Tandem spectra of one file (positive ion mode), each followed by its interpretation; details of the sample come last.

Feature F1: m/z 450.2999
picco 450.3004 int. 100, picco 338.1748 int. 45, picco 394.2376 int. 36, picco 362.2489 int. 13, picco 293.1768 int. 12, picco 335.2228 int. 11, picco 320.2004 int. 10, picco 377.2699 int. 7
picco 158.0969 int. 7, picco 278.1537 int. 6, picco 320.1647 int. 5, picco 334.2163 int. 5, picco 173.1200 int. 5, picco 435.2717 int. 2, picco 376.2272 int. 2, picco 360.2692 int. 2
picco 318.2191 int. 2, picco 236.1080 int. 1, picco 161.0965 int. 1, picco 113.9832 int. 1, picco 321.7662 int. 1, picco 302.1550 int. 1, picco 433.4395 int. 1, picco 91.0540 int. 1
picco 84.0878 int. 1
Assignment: Small ions: 158.0969 C11H12N+. No formula scored well. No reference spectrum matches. Eluted at 10.8 min.

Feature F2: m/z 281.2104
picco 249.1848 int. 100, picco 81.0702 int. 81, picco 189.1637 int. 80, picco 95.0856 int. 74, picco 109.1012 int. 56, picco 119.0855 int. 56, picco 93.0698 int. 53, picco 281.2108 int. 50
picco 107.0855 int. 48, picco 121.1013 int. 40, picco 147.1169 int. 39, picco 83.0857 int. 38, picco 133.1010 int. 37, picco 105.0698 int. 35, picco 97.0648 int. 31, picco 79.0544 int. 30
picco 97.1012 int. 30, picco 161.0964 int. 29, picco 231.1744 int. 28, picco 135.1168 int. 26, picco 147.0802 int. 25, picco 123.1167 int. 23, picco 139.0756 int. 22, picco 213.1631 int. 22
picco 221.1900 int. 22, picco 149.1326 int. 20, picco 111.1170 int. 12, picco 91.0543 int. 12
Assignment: Small ions: 149.1326 C11H17+, 147.1169 C11H15+, 139.0756 C8H11O2+, 135.1168 C10H15+, 133.1010 C10H13+, 123.1167 C9H15+, 121.1013 C9H13+, 119.0855 C9H11+, 111.1170 C8H15+, 109.1012 C8H13+, 107.0855 C8H11+, 105.0698 C8H9+, 97.1012 C7H13+, 97.0648 C6H9O+, 95.0856 C7H11+, 93.0698 C7H9+, 91.0543 C7H7+, 83.0857 C6H11+, 81.0702 C6H9+, 79.0544 C6H7+. No formula scored well. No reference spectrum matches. Eluted at 10.8 min.

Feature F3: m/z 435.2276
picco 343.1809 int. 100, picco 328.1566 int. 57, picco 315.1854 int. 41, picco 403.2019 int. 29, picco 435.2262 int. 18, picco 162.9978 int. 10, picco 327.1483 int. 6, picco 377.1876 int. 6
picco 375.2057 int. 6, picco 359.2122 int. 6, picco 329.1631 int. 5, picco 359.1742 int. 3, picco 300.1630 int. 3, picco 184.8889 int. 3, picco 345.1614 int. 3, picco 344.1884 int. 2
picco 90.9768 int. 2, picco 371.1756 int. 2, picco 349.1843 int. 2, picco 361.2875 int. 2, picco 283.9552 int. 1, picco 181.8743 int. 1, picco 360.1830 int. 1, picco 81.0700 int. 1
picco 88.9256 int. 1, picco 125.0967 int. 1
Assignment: No formula scored well. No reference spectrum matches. Eluted at 10.9 min.

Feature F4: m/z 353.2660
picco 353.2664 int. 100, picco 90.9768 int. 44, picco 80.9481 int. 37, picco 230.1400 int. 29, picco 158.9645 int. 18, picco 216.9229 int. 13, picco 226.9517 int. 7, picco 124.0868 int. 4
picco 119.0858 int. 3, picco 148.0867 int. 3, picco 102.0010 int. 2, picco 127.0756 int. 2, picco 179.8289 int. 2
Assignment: Small ions: 148.0867 C8H10N3+, 124.0868 C6H10N3+, 119.0858 C9H11+. No formula scored well. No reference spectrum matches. Eluted at 10.7 min.

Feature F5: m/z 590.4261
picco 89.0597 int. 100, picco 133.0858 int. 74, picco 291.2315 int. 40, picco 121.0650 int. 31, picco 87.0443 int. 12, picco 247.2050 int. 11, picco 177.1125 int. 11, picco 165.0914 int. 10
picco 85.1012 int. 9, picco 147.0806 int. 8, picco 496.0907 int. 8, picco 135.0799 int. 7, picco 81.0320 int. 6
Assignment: Small ions: 165.0914 C10H13O2+, 133.0858 C6H13O3+, 121.0650 C8H9O+, 89.0597 C4H9O2+, 87.0443 C4H7O2+, 85.1012 C6H13+. Commonly read as 133.0858 (polyethylene glycol unit), 89.0597 (polyethylene glycol unit), though other structures fit. No formula scored well. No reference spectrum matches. Eluted at 10.7 min.

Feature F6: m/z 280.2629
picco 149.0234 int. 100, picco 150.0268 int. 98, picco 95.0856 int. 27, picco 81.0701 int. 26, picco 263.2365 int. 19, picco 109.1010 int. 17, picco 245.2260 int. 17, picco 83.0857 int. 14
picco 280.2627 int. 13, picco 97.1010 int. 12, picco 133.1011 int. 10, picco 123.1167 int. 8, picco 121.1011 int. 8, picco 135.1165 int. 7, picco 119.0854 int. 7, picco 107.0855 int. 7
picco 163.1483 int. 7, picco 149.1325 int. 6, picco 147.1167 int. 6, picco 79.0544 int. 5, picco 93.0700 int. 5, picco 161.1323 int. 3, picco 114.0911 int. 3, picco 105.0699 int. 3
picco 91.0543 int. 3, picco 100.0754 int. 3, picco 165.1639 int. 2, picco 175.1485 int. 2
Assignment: Small ions: 163.1483 C12H19+, 149.1325 C11H17+, 135.1165 C10H15+, 123.1167 C9H15+, 121.1011 C9H13+, 109.1010 C8H13+, 107.0855 C8H11+, 97.1010 C7H13+, 95.0856 C7H11+, 83.0857 C6H11+, 81.0701 C6H9+, 79.0544 C6H7+. No formula scored well. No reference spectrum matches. Eluted at 10.6 min.

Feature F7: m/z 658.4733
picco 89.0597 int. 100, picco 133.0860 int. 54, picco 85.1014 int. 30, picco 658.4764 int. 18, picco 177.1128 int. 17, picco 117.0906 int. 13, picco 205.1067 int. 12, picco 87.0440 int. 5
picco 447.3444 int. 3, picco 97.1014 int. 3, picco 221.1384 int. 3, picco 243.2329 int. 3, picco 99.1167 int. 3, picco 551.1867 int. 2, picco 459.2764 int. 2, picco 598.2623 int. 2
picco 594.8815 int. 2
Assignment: Small ions: 133.0860 C6H13O3+, 89.0597 C4H9O2+, 85.1014 C6H13+. Commonly read as 133.0860 (polyethylene glycol unit), 89.0597 (polyethylene glycol unit), though other structures fit. No formula scored well. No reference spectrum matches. Eluted at 10.8 min.

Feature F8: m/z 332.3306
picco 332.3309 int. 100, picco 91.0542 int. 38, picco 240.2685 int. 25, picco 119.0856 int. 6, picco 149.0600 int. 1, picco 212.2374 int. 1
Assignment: Small ions: 119.0856 C9H11+, 91.0542 C7H7+. Commonly read as 91.0542 (benzyl or tropylium), though other structures fit. No formula scored well. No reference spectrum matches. Eluted at 10.4 min.

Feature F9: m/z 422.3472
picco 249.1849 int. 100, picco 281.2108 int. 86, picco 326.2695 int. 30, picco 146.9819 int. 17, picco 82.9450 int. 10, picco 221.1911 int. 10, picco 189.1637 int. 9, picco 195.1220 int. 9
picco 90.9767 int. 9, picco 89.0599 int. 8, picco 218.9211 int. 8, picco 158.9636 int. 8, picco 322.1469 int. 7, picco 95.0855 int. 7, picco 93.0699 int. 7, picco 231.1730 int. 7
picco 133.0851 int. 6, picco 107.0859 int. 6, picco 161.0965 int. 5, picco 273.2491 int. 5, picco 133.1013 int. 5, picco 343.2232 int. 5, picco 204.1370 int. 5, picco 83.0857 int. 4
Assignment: Small ions: 133.1013 C10H13+, 107.0859 C8H11+, 95.0855 C7H11+, 93.0699 C7H9+, 89.0599 C4H9O2+. No formula scored well. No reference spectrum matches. Eluted at 10.7 min.

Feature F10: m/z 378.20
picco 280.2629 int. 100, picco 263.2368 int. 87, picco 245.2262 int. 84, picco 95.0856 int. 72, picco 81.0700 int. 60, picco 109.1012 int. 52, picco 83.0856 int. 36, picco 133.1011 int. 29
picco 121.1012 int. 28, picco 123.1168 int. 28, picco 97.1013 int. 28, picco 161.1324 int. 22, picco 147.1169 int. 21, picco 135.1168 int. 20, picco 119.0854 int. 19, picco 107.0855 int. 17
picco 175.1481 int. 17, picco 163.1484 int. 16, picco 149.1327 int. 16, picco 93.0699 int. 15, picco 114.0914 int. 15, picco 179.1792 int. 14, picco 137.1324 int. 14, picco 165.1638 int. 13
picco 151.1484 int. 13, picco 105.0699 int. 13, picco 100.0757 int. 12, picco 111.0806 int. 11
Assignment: Small ions: 165.1638 C12H21+, 163.1484 C12H19+, 161.1324 C12H17+, 151.1484 C11H19+, 149.1327 C11H17+, 147.1169 C11H15+, 137.1324 C10H17+, 135.1168 C10H15+, 133.1011 C10H13+, 123.1168 C9H15+, 121.1012 C9H13+, 119.0854 C9H11+, 114.0914 C6H12NO+, 111.0806 C7H11O+, 109.1012 C8H13+, 107.0855 C8H11+, 105.0699 C8H9+, 100.0757 C5H10NO+, 97.1013 C7H13+, 95.0856 C7H11+, 93.0699 C7H9+, 83.0856 C6H11+, 81.0700 C6H9+. No formula scored well. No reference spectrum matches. Eluted at 10.5 min.

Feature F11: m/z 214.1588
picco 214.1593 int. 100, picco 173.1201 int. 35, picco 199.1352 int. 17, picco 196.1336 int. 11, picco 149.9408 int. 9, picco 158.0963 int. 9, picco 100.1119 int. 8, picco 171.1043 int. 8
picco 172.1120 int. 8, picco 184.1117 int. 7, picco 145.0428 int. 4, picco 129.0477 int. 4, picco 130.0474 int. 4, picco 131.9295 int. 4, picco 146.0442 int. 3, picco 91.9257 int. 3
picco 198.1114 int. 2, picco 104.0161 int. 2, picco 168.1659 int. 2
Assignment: Small ions: 172.1120 C12H14N+, 158.0963 C11H12N+. No formula scored well. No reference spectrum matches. Eluted at 10.8 min.

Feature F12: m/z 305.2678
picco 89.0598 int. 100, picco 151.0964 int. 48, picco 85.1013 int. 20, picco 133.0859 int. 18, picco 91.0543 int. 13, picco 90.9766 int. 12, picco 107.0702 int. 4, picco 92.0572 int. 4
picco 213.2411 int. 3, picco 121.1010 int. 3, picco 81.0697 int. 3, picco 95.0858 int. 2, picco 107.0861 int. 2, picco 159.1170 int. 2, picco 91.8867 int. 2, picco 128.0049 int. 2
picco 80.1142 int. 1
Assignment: Small ions: 133.0859 C6H13O3+, 91.0543 C7H7+, 89.0598 C4H9O2+, 85.1013 C6H13+. Commonly read as 133.0859 (polyethylene glycol unit), 89.0598 (polyethylene glycol unit), though other structures fit. No formula scored well. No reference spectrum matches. Eluted at 10.7 min.

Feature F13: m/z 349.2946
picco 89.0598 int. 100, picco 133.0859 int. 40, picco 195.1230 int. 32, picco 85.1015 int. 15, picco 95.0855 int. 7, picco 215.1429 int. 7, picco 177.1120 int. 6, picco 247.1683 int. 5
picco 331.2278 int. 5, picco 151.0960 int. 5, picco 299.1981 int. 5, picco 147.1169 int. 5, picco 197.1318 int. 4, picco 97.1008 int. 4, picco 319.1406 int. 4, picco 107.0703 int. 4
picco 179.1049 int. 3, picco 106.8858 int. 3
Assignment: Small ions: 133.0859 C6H13O3+, 95.0855 C7H11+, 89.0598 C4H9O2+, 85.1015 C6H13+. Commonly read as 133.0859 (polyethylene glycol unit), 89.0598 (polyethylene glycol unit), though other structures fit. No formula scored well. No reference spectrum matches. Eluted at 10.7 min.

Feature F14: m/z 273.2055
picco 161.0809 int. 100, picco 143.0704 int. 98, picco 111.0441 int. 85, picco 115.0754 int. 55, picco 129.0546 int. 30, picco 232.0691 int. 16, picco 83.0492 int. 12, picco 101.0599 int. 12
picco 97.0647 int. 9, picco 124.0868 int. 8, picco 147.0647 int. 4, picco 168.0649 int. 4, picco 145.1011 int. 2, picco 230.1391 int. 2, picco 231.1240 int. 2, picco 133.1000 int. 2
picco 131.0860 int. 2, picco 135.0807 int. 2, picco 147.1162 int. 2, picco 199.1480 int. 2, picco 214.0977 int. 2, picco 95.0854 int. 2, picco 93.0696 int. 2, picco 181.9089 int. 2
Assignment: Small ions: 161.0809 C7H13O4+, 143.0704 C7H11O3+, 129.0546 C6H9O3+, 124.0868 C6H10N3+, 115.0754 C6H11O2+, 101.0599 C5H9O2+, 97.0647 C6H9O+, 83.0492 C5H7O+. No formula scored well. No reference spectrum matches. Eluted at 10.7 min.

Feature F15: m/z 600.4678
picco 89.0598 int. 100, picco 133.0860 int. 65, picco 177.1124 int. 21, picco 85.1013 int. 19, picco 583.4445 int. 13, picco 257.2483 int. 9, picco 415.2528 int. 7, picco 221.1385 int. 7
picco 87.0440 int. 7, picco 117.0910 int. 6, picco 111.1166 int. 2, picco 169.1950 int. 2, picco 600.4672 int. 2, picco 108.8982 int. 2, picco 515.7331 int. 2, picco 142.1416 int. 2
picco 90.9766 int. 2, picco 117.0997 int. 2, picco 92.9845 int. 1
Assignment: Small ions: 133.0860 C6H13O3+, 117.0910 C6H13O2+, 89.0598 C4H9O2+, 87.0440 C4H7O2+, 85.1013 C6H13+. Commonly read as 133.0860 (polyethylene glycol unit), 89.0598 (polyethylene glycol unit), though other structures fit. No formula scored well. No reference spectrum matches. Eluted at 10.9 min.

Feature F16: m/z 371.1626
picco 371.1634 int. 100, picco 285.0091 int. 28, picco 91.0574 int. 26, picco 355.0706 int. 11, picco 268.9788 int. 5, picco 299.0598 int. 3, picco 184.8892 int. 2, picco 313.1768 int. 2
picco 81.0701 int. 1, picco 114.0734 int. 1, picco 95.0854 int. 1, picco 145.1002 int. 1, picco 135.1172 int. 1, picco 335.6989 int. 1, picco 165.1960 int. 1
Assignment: Likely siloxane background ion. Eluted at 10.5 min.

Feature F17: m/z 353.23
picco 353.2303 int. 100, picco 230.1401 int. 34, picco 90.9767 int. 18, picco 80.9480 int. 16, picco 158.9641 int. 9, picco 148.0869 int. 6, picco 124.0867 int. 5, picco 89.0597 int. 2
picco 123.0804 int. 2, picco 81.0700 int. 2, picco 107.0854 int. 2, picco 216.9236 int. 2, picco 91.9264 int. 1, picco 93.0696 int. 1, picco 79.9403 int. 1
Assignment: Small ions: 148.0869 C8H10N3+, 124.0867 C6H10N3+, 123.0804 C8H11O+, 107.0854 C8H11+, 89.0597 C4H9O2+, 81.0700 C6H9+. No formula scored well. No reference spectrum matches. Eluted at 10.4 min.

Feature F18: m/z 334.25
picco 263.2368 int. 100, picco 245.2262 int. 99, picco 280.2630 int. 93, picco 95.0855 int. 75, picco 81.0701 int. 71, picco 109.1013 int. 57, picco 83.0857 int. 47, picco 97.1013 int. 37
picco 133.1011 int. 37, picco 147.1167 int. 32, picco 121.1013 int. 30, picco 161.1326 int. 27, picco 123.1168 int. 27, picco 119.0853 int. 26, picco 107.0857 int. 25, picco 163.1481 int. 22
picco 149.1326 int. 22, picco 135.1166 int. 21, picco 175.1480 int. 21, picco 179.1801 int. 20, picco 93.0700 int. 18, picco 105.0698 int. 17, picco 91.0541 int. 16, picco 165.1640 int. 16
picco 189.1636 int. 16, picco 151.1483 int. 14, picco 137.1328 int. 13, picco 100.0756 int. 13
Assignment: Small ions: 165.1640 C12H21+, 163.1481 C12H19+, 161.1326 C12H17+, 151.1483 C11H19+, 149.1326 C11H17+, 147.1167 C11H15+, 137.1328 C10H17+, 135.1166 C10H15+, 133.1011 C10H13+, 123.1168 C9H15+, 121.1013 C9H13+, 119.0853 C9H11+, 109.1013 C8H13+, 107.0857 C8H11+, 105.0698 C8H9+, 100.0756 C5H10NO+, 97.1013 C7H13+, 95.0855 C7H11+, 93.0700 C7H9+, 91.0541 C7H7+, 83.0857 C6H11+, 81.0701 C6H9+. Commonly read as 91.0541 (benzyl or tropylium), though other structures fit. No formula scored well. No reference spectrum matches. Eluted at 10.4 min.

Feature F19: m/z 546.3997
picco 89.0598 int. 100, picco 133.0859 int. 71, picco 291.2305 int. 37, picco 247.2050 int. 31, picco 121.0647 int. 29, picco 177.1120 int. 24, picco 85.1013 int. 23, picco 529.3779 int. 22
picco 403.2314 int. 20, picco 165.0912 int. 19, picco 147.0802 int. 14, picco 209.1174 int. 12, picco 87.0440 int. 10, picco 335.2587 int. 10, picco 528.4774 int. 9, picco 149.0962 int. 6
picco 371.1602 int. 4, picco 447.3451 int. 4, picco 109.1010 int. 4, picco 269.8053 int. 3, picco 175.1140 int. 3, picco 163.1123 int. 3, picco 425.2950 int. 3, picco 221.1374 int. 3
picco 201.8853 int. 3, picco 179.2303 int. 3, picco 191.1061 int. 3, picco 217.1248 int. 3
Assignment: Small ions: 149.0962 C10H13O+, 133.0859 C6H13O3+, 121.0647 C8H9O+, 89.0598 C4H9O2+, 87.0440 C4H7O2+, 85.1013 C6H13+. Commonly read as 133.0859 (polyethylene glycol unit), 89.0598 (polyethylene glycol unit), though other structures fit. No formula scored well. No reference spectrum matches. Eluted at 10.7 min.

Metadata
Source given for the study: environmental samples
Acquired on: Q Exactive
Study design: Non-targeted LC-MS/MS of dissolved organic matter extracted from coral reef seawater collected during a cruise across several reef sites. The design compares reef water samples from different sites, with system blanks as controls.
Extract: PPL solid phase extraction
Setting: coral reef
Material: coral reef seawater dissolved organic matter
Dataset: Coral Reef DOM - HRAMP
Keywords: Coral reef, DOM, Dissolved Organic Matter, Environmental Metabolomics
